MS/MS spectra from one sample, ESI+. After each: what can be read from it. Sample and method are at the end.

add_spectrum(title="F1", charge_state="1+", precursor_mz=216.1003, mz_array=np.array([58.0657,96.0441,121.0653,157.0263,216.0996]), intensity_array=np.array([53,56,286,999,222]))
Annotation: Ion formula probably C11H15NNaO2+. This scan alone may not settle the call. Elutes at 0.7 min.
Annotated peaks: 216.0996: precursor; 157.0263: C8H6NaO2+ (loss of C3H9N); 121.0653: C8H9O+ (loss of C3H6NNaO); 96.0441: C5H6NO+ (loss of C6H9NaO); 58.0657: C3H8N+ (loss of C8H7NaO2)

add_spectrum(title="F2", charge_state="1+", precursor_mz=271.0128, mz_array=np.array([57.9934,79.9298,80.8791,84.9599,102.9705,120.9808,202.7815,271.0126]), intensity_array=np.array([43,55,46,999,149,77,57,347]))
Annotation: Likely inorganic or metal-containing ion. Elutes at 1.4 min.

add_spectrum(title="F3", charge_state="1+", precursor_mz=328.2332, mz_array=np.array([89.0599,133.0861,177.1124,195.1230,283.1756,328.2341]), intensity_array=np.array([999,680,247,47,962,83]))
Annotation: [M+NH4]+ of C14H30O7; best candidate, uncertain: CCOCCOCCOCCOCCOCCOCCO. Class: Organooxygen compounds. Elutes at 1.4 min.
Annotated peaks: 328.2341: precursor; 283.1756: C12H27O7+ (loss of C2H7N); 195.1230: C8H19O5+ (loss of C6H15NO2); 177.1124: C8H17O4+ (loss of C6H17NO3); 133.0861: C6H13O3+ (loss of C8H21NO4); 89.0599: C4H9O2+
Ranked candidates for C14H30O7 [M+NH4]+: CCOCCOCCOCCOCCOCCOCCO 0.63; other 0.37

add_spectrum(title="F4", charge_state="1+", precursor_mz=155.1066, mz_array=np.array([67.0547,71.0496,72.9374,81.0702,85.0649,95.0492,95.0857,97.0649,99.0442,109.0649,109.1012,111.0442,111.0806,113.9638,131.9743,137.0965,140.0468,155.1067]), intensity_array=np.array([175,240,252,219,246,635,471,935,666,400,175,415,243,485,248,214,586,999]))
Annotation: Ion C9H15O2+, likely [M+H]+ of C9H14O2; structure open. Elutes at 0.8 min.
Annotated peaks: 155.1067: precursor; 137.0965: C9H13O+ (loss of H2O); 111.0806: C7H11O+ (loss of C2H4O); 111.0442: C6H7O2+ (loss of C3H8); 109.1012: C8H13+ (loss of CH2O2); 109.0649: C7H9O+ (loss of C2H6O); 99.0442: C5H7O2+ (loss of C4H8); 97.0649: C6H9O+ (loss of C3H6O); 95.0857: C7H11+ (loss of C2H4O2); 95.0492: C6H7O+ (loss of C3H8O); 85.0649: C5H9O+ (loss of C4H6O); 81.0702: C6H9+ (loss of C3H6O2); 71.0496: C4H7O+ (loss of C5H8O); 67.0547: C5H7+ (loss of C4H8O2)

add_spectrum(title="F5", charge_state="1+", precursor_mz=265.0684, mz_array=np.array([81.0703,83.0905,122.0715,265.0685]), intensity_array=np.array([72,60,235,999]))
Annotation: Composition C11H14NaO6+; not identified further. This ion alone may not settle the call. Elutes at 0.9 min.

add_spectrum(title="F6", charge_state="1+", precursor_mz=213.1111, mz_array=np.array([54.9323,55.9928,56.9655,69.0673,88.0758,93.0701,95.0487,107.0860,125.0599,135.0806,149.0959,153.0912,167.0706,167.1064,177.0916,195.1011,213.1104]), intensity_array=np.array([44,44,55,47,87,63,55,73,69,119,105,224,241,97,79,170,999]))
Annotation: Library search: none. Formula: undetermined. Precursor loses H2O to 195.1011, CH2O2 to 167.1064, CH2O2 + H2O to 149.0959. Small ions: 167.0706 C9H11O3+, 153.0912 C9H13O2+, 149.0959 C10H13O+, 135.0806 C9H11O+, 125.0599 C7H9O2+, 107.0860 C8H11+, 93.0701 C7H9+, 88.0758 C4H10NO+. Elutes at 1.4 min.

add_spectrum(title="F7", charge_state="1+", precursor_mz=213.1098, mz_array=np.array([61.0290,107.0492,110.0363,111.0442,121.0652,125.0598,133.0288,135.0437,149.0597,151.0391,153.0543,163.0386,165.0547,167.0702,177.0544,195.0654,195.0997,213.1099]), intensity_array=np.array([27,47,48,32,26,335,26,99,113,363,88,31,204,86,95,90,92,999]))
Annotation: Ion formula probably C9H18NaO4+. This spectrum alone may not be enough to confirm it. Elutes at 0.9 min.

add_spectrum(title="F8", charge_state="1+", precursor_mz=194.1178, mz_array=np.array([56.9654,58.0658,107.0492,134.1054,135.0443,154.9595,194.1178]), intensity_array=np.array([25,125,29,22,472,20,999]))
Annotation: Ion C11H16NO2+, likely [M]+ of C11H16NO2; structure open. Elutes at 1.7 min.
Annotated peaks: 194.1178: precursor; 135.0443: C8H7O2+ (loss of C3H9N); 107.0492: C7H7O+ (loss of C4H9NO); 58.0658: C3H8N+ (loss of C8H8O2)
Ranked candidates for C11H16NO2 [M]+: (4-carboxyphenyl)methyl-trimethylazanium, C[N+](C)(C)Cc1ccc(C(=O)O)cc1 0.51; (3-carboxyphenyl)methyl-trimethylazanium, C[N+](C)(C)Cc1cccc(C(=O)O)c1 0.06; other 0.43

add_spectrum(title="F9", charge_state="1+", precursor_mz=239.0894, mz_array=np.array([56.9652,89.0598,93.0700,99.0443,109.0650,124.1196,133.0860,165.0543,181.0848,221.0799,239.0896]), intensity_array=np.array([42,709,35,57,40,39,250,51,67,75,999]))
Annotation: Ion C10H16NaO5+, likely [M+Na]+ of C10H16O5; structure open. This scan alone may not settle the call. Elutes at 1.0 min.
Annotated peaks: 239.0896: precursor; 165.0543: C9H9O3+ (loss of CH7NaO2); 133.0860: C6H13O3+ (loss of C4H3NaO2); 109.0650: C7H9O+ (loss of C3H7NaO4); 99.0443: C5H7O2+ (loss of C5H9NaO3); 93.0700: C7H9+ (loss of C3H7NaO5); 89.0598: C4H9O2+ (loss of C6H7NaO3)

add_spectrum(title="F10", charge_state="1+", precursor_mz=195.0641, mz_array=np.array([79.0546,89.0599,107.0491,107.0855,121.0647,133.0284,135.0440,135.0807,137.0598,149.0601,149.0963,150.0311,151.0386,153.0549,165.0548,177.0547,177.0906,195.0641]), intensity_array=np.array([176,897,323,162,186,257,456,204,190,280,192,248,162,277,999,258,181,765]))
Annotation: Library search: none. Formula: undetermined. Precursor loses H2O to 177.0547, C2H4O2 to 135.0440, C2H2O3 to 121.0647. Small ions: 153.0549 C8H9O3+, 137.0598 C8H9O2+, 135.0807 C9H11O+, 121.0647 C8H9O+, 107.0855 C8H11+, 107.0491 C7H7O+, 89.0599 C4H9O2+, 79.0546 C6H7+. Commonly read as 89.0599 (polyethylene glycol unit), though other structures fit. Elutes at 0.8 min.

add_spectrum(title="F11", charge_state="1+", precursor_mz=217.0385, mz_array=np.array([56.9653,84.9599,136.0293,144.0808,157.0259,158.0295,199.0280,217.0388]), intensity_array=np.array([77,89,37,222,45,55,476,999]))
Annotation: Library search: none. Formula: undetermined. Precursor loses H2O to 199.0280. Elutes at 1.5 min.

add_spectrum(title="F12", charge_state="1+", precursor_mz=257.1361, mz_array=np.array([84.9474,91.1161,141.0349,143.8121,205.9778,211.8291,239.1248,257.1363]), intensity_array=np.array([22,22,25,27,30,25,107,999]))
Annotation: Ion formula probably C11H22NaO5+. This scan alone may not settle the call. Elutes at 0.9 min.

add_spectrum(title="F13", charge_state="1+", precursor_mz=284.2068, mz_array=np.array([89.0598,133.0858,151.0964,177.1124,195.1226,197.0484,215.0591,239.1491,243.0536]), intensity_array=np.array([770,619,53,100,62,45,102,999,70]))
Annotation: [M+NH4]+ of C12H26O6; best candidate, uncertain: 3,6,9,12,15-Pentaoxaheptadecan-1-ol, CCOCCOCCOCCOCCOCCO. Elutes at 0.9 min.
Annotated peaks: 239.1491: C10H23O6+ (loss of C2H7N); 195.1226: C8H19O5+ (loss of C4H11NO); 151.0964: C6H15O4+ (loss of C6H15NO2); 133.0858: C6H13O3+ (loss of C6H17NO3); 89.0598: C4H9O2+ (loss of C8H21NO4)
Ranked candidates for C12H26O6 [M+NH4]+: 3,6,9,12,15-Pentaoxaheptadecan-1-ol, CCOCCOCCOCCOCCOCCO 0.54; other 0.46

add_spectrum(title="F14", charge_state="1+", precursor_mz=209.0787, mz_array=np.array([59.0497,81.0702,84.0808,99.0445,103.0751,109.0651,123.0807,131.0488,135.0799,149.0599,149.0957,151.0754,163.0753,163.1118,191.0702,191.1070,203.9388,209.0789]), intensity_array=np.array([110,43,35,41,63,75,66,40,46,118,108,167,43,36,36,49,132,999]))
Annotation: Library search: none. Formula: undetermined. Small ions: 131.0488 C9H7O+, 123.0807 C8H11O+, 109.0651 C7H9O+, 103.0751 C5H11O2+, 99.0445 C5H7O2+, 81.0702 C6H9+, 59.0497 C3H7O+. Elutes at 1.1 min.

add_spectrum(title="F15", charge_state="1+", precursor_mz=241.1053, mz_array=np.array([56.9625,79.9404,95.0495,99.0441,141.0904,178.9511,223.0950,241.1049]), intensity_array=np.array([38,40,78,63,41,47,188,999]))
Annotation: Ion C10H18NaO5+, likely [M+Na]+ of C10H18O5; structure open. This scan alone may not settle the call. Elutes at 1.3 min.
Annotated peaks: 241.1049: precursor; 223.0950: C10H16NaO4+ (loss of H2O); 141.0904: C8H13O2+ (loss of C2H5NaO3); 99.0441: C5H7O2+ (loss of C5H11NaO3); 95.0495: C6H7O+ (loss of C4H11NaO4)

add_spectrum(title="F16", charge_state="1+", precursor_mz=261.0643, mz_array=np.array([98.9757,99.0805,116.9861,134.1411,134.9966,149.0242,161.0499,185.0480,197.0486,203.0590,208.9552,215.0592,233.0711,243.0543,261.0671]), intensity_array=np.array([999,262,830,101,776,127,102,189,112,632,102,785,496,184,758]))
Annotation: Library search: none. Formula: undetermined. Precursor loses H2O to 243.0543, CH2O2 to 215.0592, CH2O2 + H2O to 197.0486. Small ions: 99.0805 C6H11O+. Elutes at 1.1 min.

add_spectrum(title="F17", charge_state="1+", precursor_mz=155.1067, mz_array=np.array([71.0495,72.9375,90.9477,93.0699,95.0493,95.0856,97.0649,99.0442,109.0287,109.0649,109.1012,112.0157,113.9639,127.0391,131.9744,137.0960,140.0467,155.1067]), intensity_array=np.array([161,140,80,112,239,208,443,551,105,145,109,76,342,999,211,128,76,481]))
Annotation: Ion C9H15O2+, likely [M+H]+ of C9H14O2; structure open. Elutes at 1.3 min.
Annotated peaks: 155.1067: precursor; 137.0960: C9H13O+ (loss of H2O); 109.1012: C8H13+ (loss of CH2O2); 109.0649: C7H9O+ (loss of C2H6O); 99.0442: C5H7O2+ (loss of C4H8); 97.0649: C6H9O+ (loss of C3H6O); 95.0856: C7H11+ (loss of C2H4O2); 95.0493: C6H7O+ (loss of C3H8O); 93.0699: C7H9+ (loss of C2H6O2); 71.0495: C4H7O+ (loss of C5H8O)

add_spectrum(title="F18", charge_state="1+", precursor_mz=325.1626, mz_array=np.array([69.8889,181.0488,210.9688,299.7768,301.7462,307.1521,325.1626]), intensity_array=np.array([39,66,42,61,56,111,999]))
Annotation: Ion formula probably C15H26NaO6+. This scan alone may not settle the call. Elutes at 1.5 min.

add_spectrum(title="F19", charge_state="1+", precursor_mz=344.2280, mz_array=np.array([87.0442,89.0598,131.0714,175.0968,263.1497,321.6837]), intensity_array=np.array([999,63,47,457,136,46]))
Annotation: [M+NH4]+ of C14H30O8; best candidate, uncertain: heptaethylene glycol, OCCOCCOCCOCCOCCOCCOCCO. Elutes at 1.1 min.
Annotated peaks: 263.1497: C12H23O6+ (loss of C2H11NO2); 175.0968: C8H15O4+ (loss of C6H19NO4); 89.0598: C4H9O2+; 87.0442: C4H7O2+
Ranked candidates for C14H30O8 [M+NH4]+: heptaethylene glycol, OCCOCCOCCOCCOCCOCCOCCO 0.67; other 0.33

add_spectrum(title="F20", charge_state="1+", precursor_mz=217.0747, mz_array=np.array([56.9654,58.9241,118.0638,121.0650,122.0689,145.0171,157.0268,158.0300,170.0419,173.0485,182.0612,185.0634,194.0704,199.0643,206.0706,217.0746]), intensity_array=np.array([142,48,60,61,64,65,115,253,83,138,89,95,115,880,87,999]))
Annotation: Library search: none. Formula: undetermined. Precursor loses H2O to 199.0643. Small ions: 121.0650 C8H9O+. Elutes at 0.8 min.

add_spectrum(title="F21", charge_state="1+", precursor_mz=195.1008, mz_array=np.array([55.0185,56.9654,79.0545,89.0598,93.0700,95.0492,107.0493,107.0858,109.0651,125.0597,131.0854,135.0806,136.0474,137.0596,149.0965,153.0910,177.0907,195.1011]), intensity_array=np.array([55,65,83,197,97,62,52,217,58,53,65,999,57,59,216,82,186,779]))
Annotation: Ion C11H15O3+, likely [M+H]+ of C11H14O3; structure open. Elutes at 1.4 min.
Annotated peaks: 195.1011: precursor; 177.0907: C11H13O2+ (loss of H2O); 153.0910: C9H13O2+ (loss of C2H2O); 149.0965: C10H13O+ (loss of CH2O2); 137.0596: C8H9O2+ (loss of C3H6O); 135.0806: C9H11O+ (loss of C2H4O2); 131.0854: C10H11+ (loss of CH2O2 + H2O); 125.0597: C7H9O2+ (loss of C4H6O); 109.0651: C7H9O+ (loss of C4H6O2); 107.0858: C8H11+ (loss of C3H4O3); 107.0493: C7H7O+ (loss of C4H8O2); 95.0492: C6H7O+ (loss of C5H8O2); 93.0700: C7H9+ (loss of C4H6O3); 79.0545: C6H7+ (loss of C5H8O3); 55.0185: C3H3O+ (loss of C8H12O2)

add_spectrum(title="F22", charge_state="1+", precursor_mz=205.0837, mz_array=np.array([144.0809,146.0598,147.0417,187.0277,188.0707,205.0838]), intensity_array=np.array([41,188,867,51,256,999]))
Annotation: Ion formula probably C10H14NaO3+. This scan alone may not settle the call. Elutes at 1.0 min.
Annotated peaks: 205.0838: precursor; 147.0417: C7H8NaO2+ (loss of C3H6O)

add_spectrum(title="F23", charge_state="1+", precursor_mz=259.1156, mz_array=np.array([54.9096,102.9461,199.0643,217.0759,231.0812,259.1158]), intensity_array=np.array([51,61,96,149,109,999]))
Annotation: Ion formula probably C10H20NaO6+. This ion alone may not settle the call. Elutes at 0.8 min.

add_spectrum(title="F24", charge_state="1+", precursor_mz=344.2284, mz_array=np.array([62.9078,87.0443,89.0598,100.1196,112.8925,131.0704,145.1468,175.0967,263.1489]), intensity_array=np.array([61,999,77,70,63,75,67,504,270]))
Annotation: [M+NH4]+ of C14H30O8; best candidate, uncertain: heptaethylene glycol, OCCOCCOCCOCCOCCOCCOCCO. Elutes at 1.6 min.
Annotated peaks: 263.1489: C12H23O6+ (loss of C2H11NO2); 175.0967: C8H15O4+ (loss of C6H19NO4); 131.0704: C6H11O3+; 89.0598: C4H9O2+; 87.0443: C4H7O2+
Ranked candidates for C14H30O8 [M+NH4]+: heptaethylene glycol, OCCOCCOCCOCCOCCOCCOCCO 0.66; other 0.34

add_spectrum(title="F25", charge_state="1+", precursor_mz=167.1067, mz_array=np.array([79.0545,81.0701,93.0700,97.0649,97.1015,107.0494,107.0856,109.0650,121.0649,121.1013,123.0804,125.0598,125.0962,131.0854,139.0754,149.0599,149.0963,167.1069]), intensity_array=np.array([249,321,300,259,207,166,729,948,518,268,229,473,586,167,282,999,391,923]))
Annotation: Ion C10H15O2+, likely [M+H]+ of C10H14O2; structure open. Elutes at 0.9 min.
Annotated peaks: 167.1069: precursor; 149.0963: C10H13O+ (loss of H2O); 139.0754: C8H11O2+ (loss of C2H4); 131.0854: C10H11+ (loss of 2 H2O); 125.0962: C8H13O+ (loss of C2H2O); 125.0598: C7H9O2+ (loss of C3H6); 123.0804: C8H11O+ (loss of C2H4O); 121.1013: C9H13+ (loss of CH2O2); 121.0649: C8H9O+ (loss of C2H6O); 109.0650: C7H9O+ (loss of C3H6O); 107.0856: C8H11+ (loss of C2H4O2); 107.0494: C7H7O+ (loss of C3H8O); 97.1015: C7H13+ (loss of C3H2O2); 97.0649: C6H9O+ (loss of C4H6O); 93.0700: C7H9+ (loss of C3H6O2); 81.0701: C6H9+ (loss of C4H6O2); 79.0545: C6H7+ (loss of C4H8O2)

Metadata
Sample origin: Homo sapiens
MS platform: Q Exactive
Method: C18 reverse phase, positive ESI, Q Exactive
Treatment: bacteriophage therapy with antibiotics
Material: feces swab
Extract: ethanol-water (9:1)
Time: day 22
Clinical group: Staphylococcus aureus device infection
Dataset: Bacteriophage
Accession: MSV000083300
